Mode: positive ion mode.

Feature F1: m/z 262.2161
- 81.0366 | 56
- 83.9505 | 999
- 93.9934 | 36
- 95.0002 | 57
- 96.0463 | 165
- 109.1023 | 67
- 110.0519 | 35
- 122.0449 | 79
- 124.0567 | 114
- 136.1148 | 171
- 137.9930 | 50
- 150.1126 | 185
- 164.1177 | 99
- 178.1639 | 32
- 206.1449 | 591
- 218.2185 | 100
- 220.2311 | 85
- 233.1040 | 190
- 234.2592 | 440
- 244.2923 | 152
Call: Unknown. Elutes at 62.4 min. CE 35.

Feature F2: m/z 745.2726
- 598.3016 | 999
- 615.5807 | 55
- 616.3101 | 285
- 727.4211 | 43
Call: Tentative formulas, best first: C38H46KN2O11+, score 0.10. Elutes at 63.3 min. CE 35.

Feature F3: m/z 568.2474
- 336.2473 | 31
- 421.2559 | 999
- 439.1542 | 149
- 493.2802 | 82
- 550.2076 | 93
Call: Tentative formulas, best first: C33H37F3NO2S+, score 0.20. Elutes at 63.7 min. CE 35.

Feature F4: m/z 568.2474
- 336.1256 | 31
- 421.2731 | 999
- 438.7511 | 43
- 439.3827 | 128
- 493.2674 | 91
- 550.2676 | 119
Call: Tentative formulas, best first: C31H39FN3O2S2+, score 0.17. Elutes at 63.7 min. CE 35.

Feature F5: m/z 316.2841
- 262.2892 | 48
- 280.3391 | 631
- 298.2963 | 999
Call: Best ion formula, uncertain: C18H38NO3+. A better scan would help confirm this. Much of the strong signal is not assigned to this ion. Elutes at 64.5 min. CE 35.

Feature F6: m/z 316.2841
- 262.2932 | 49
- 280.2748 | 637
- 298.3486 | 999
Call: Best ion formula, uncertain: C18H38NO3+. Much of the strong signal is not assigned to this ion. Elutes at 64.5 min. CE 35.

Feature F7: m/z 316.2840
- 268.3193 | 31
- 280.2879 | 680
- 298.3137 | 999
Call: Best ion formula, uncertain: C18H38NO3+. A better scan would help confirm this. Much of the strong signal is not assigned to this ion. Elutes at 64.6 min. CE 35.

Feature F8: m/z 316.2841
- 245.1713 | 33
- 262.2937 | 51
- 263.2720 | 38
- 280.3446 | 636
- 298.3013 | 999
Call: Best ion formula, uncertain: C18H38NO3+. A better scan would help confirm this. Much of the strong signal is not assigned to this ion. Elutes at 64.6 min. CE 35.

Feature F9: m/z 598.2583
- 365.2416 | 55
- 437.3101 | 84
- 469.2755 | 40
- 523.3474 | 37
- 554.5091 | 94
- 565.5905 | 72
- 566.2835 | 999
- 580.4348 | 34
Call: No confident match or formula. Elutes at 64.8 min. CE 35.

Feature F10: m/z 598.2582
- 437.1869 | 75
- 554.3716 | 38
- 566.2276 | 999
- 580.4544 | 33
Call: Unassigned. Elutes at 64.9 min. CE 35.

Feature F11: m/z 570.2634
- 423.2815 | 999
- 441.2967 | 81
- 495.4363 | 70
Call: Tentative formulas, best first: C30H40N3O6S+, score 0.09. Elutes at 64.9 min. CE 35.

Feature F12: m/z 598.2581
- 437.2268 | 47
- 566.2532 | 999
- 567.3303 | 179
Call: No confident match or formula. Elutes at 65.1 min. CE 35.

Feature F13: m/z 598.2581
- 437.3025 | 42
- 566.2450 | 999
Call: Tentative formulas, best first: C34H39F3NO3S+, score 0.16. Elutes at 65.1 min. CE 35.

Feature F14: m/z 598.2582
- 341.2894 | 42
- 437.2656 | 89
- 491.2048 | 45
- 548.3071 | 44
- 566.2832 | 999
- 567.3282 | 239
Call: No annotation. Elutes at 65.2 min. CE 35.

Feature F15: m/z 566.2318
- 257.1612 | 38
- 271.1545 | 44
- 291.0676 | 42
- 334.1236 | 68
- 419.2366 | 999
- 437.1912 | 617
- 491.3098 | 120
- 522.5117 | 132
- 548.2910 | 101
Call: Tentative formulas, best first: C30H36N3O6S+, score 0.11. Mass differences fit C5H7NO3 to 437.1912. Elutes at 65.2 min. CE 35.

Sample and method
Listed for the study as a whole: Petroselinum crispum, blank sample
MS platform: LTQ-FT (Thermo Fisher Scientific)
Run details: tissue: root; organism: Petroselinum crispum; cultivar: Paramount
Data set: LC-MS analysis of parsley
